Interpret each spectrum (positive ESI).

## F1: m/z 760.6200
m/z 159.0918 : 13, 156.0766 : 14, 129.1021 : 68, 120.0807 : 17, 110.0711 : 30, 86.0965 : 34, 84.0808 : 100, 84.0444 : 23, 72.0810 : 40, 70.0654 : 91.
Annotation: Fragments with one fitting formula: 159.0918 C10H11N2+, 156.0766 C6H10N3O2+, 129.1021 C6H13N2O+, 120.0807 C8H10N+, 110.0711 C5H8N3+, 86.0965 C5H12N+, 84.0808 C5H10N+, 84.0444 C4H6NO+, 72.0810 C4H10N+, 70.0654 C4H8N+. Possible markers: 120.0807 (phenylalanine immonium), 110.0711 (histidine immonium), 86.0965 (leucine or isoleucine immonium). Retention 3.8 min.

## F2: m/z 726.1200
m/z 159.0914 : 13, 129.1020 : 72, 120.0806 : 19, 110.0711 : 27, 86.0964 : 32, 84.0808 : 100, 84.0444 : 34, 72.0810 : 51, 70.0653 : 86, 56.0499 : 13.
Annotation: Fragments with one fitting formula: 159.0914 C10H11N2+, 129.1020 C6H13N2O+, 120.0806 C8H10N+, 110.0711 C5H8N3+, 86.0964 C5H12N+, 84.0808 C5H10N+, 84.0444 C4H6NO+, 72.0810 C4H10N+, 70.0653 C4H8N+, 56.0499 C3H6N+. Possible markers: 120.0806 (phenylalanine immonium), 110.0711 (histidine immonium), 86.0964 (leucine or isoleucine immonium). Retention 3.8 min.

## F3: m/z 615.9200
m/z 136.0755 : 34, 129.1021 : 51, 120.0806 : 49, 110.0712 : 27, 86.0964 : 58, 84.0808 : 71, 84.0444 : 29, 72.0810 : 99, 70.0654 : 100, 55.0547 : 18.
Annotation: Fragments with one fitting formula: 136.0755 C8H10NO+, 129.1021 C6H13N2O+, 120.0806 C8H10N+, 110.0712 C5H8N3+, 86.0964 C5H12N+, 84.0808 C5H10N+, 84.0444 C4H6NO+, 72.0810 C4H10N+, 70.0654 C4H8N+, 55.0547 C4H7+. Possible markers: 136.0755 (tyrosine immonium), 120.0806 (phenylalanine immonium), 110.0712 (histidine immonium). Retention 3.9 min.

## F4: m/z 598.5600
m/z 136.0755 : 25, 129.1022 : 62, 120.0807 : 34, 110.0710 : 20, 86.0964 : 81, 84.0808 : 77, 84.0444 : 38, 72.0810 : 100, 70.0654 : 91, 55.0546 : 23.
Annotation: Fragments with one fitting formula: 136.0755 C8H10NO+, 129.1022 C6H13N2O+, 120.0807 C8H10N+, 110.0710 C5H8N3+, 86.0964 C5H12N+, 84.0808 C5H10N+, 84.0444 C4H6NO+, 72.0810 C4H10N+, 70.0654 C4H8N+, 55.0546 C4H7+. Possible markers: 136.0755 (tyrosine immonium), 120.0807 (phenylalanine immonium), 110.0710 (histidine immonium). Retention 3.9 min.

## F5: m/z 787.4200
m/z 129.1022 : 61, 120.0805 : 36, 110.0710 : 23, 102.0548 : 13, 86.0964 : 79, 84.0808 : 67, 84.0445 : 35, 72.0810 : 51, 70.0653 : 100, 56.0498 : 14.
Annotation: Fragments with one fitting formula: 129.1022 C6H13N2O+, 120.0805 C8H10N+, 110.0710 C5H8N3+, 102.0548 C4H8NO2+, 86.0964 C5H12N+, 84.0808 C5H10N+, 84.0445 C4H6NO+, 72.0810 C4H10N+, 70.0653 C4H8N+, 56.0498 C3H6N+. Possible markers: 120.0805 (phenylalanine immonium), 110.0710 (histidine immonium), 86.0964 (leucine or isoleucine immonium). Retention 4.1 min.

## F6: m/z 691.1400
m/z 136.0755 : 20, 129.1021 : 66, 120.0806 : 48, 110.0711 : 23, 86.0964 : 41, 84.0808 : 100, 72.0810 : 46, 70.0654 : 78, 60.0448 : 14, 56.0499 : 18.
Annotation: Fragments with one fitting formula: 136.0755 C8H10NO+, 129.1021 C6H13N2O+, 120.0806 C8H10N+, 110.0711 C5H8N3+, 86.0964 C5H12N+, 84.0808 C5H10N+, 72.0810 C4H10N+, 70.0654 C4H8N+, 60.0448 C2H6NO+, 56.0499 C3H6N+. Possible markers: 136.0755 (tyrosine immonium), 120.0806 (phenylalanine immonium), 110.0711 (histidine immonium). Retention 4.2 min.

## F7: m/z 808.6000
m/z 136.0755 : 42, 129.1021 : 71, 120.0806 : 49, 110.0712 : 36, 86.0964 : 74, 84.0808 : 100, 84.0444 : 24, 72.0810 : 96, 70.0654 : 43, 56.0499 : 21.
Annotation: Fragments with one fitting formula: 136.0755 C8H10NO+, 129.1021 C6H13N2O+, 120.0806 C8H10N+, 110.0712 C5H8N3+, 86.0964 C5H12N+, 84.0808 C5H10N+, 84.0444 C4H6NO+, 72.0810 C4H10N+, 70.0654 C4H8N+, 56.0499 C3H6N+. Possible markers: 136.0755 (tyrosine immonium), 120.0806 (phenylalanine immonium), 110.0712 (histidine immonium). Retention 4.3 min.

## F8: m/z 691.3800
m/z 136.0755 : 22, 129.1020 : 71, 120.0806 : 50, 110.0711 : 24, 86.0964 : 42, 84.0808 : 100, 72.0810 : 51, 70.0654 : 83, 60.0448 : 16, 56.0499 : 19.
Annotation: Fragments with one fitting formula: 136.0755 C8H10NO+, 129.1020 C6H13N2O+, 120.0806 C8H10N+, 110.0711 C5H8N3+, 86.0964 C5H12N+, 84.0808 C5H10N+, 72.0810 C4H10N+, 70.0654 C4H8N+, 60.0448 C2H6NO+, 56.0499 C3H6N+. Possible markers: 136.0755 (tyrosine immonium), 120.0806 (phenylalanine immonium), 110.0711 (histidine immonium). Retention 4.3 min.

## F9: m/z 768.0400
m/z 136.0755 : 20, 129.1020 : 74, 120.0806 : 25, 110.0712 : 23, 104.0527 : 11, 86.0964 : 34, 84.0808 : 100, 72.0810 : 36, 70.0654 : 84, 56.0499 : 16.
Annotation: Fragments with one fitting formula: 136.0755 C8H10NO+, 129.1020 C6H13N2O+, 120.0806 C8H10N+, 110.0712 C5H8N3+, 86.0964 C5H12N+, 84.0808 C5H10N+, 72.0810 C4H10N+, 70.0654 C4H8N+, 56.0499 C3H6N+. Possible markers: 136.0755 (tyrosine immonium), 120.0806 (phenylalanine immonium), 110.0712 (histidine immonium). Retention 4.3 min.

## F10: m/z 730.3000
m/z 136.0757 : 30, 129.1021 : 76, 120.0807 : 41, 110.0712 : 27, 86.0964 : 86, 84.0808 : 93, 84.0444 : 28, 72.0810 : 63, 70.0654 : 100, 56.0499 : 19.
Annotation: Fragments with one fitting formula: 136.0757 C8H10NO+, 129.1021 C6H13N2O+, 120.0807 C8H10N+, 110.0712 C5H8N3+, 86.0964 C5H12N+, 84.0808 C5H10N+, 84.0444 C4H6NO+, 72.0810 C4H10N+, 70.0654 C4H8N+, 56.0499 C3H6N+. Possible markers: 136.0757 (tyrosine immonium), 120.0807 (phenylalanine immonium), 110.0712 (histidine immonium). Retention 4.3 min.

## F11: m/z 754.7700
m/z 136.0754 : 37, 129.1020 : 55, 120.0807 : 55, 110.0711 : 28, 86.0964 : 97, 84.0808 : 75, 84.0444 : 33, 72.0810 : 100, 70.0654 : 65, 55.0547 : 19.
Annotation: Fragments with one fitting formula: 136.0754 C8H10NO+, 129.1020 C6H13N2O+, 120.0807 C8H10N+, 110.0711 C5H8N3+, 86.0964 C5H12N+, 84.0808 C5H10N+, 84.0444 C4H6NO+, 72.0810 C4H10N+, 70.0654 C4H8N+, 55.0547 C4H7+. Possible markers: 136.0754 (tyrosine immonium), 120.0807 (phenylalanine immonium), 110.0711 (histidine immonium). Retention 4.3 min.

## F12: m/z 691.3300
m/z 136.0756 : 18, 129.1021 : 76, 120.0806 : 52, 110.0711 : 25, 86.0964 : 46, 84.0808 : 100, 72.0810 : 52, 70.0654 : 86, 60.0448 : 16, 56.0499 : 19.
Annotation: Fragments with one fitting formula: 136.0756 C8H10NO+, 129.1021 C6H13N2O+, 120.0806 C8H10N+, 110.0711 C5H8N3+, 86.0964 C5H12N+, 84.0808 C5H10N+, 72.0810 C4H10N+, 70.0654 C4H8N+, 60.0448 C2H6NO+, 56.0499 C3H6N+. Possible markers: 136.0756 (tyrosine immonium), 120.0806 (phenylalanine immonium), 110.0711 (histidine immonium). Retention 4.3 min.

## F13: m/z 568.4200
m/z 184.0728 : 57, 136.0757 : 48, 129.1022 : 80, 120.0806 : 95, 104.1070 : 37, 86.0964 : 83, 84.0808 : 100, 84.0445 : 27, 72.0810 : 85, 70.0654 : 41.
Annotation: Fragments with one fitting formula: 136.0757 C8H10NO+, 129.1022 C6H13N2O+, 120.0806 C8H10N+, 104.1070 C5H14NO+, 86.0964 C5H12N+, 84.0808 C5H10N+, 84.0445 C4H6NO+, 72.0810 C4H10N+, 70.0654 C4H8N+. Possible markers: 136.0757 (tyrosine immonium), 120.0806 (phenylalanine immonium), 104.1070 (choline). Retention 4.3 min.

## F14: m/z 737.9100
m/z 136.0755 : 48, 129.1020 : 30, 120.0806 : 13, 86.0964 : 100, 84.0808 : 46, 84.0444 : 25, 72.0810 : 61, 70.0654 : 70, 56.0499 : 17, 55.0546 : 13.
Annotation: Fragments with one fitting formula: 136.0755 C8H10NO+, 129.1020 C6H13N2O+, 120.0806 C8H10N+, 86.0964 C5H12N+, 84.0808 C5H10N+, 84.0444 C4H6NO+, 72.0810 C4H10N+, 70.0654 C4H8N+, 56.0499 C3H6N+, 55.0546 C4H7+. Possible markers: 136.0755 (tyrosine immonium), 86.0964 (leucine or isoleucine immonium), 84.0808 (lysine or pipecolate immonium). Retention 4.4 min.

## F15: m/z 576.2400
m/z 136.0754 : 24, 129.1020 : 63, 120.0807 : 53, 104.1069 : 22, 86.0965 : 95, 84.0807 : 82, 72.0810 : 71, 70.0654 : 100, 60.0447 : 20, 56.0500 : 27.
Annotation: Fragments with one fitting formula: 136.0754 C8H10NO+, 129.1020 C6H13N2O+, 120.0807 C8H10N+, 104.1069 C5H14NO+, 86.0965 C5H12N+, 84.0807 C5H10N+, 72.0810 C4H10N+, 70.0654 C4H8N+, 60.0447 C2H6NO+, 56.0500 C3H6N+. Possible markers: 136.0754 (tyrosine immonium), 120.0807 (phenylalanine immonium), 104.1069 (choline). Retention 4.4 min.

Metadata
Organism or sample type: Mus musculus
MS platform: Q Exactive
Preparation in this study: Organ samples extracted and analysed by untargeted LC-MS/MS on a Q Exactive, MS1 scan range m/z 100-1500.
This injection: sex: female
Dataset: ABX 3D Mouse Plates 22-28
